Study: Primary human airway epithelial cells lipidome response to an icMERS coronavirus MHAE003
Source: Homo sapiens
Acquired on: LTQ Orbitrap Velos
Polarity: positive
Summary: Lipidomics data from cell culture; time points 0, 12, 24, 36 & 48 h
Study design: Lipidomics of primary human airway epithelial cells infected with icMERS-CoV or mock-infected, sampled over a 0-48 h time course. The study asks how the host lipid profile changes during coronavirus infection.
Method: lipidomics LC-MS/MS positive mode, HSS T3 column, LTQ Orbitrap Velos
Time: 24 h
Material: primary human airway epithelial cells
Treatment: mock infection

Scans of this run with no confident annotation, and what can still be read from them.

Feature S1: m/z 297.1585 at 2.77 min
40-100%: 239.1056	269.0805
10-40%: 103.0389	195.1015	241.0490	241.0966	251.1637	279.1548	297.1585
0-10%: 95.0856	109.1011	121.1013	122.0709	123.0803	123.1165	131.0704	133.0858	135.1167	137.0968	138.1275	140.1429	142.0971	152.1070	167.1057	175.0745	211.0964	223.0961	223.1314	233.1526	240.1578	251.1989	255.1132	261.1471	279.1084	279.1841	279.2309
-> C18H21N2O2+; most likely C18H20N2O2 as [M+H]+. No structure assigned.

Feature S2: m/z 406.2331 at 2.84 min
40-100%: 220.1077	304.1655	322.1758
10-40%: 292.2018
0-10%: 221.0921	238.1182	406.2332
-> Tentative formulas, best first: C21H32N3O5+, score 0.30.

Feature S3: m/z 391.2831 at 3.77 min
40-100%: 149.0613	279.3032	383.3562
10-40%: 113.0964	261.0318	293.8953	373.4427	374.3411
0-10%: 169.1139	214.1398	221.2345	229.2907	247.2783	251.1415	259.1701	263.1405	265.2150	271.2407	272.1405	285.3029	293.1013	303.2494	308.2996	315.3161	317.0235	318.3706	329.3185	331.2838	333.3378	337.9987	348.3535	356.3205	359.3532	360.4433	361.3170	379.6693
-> Composition C24H39O4+; not identified further. Much of the strong signal is not assigned to this ion.
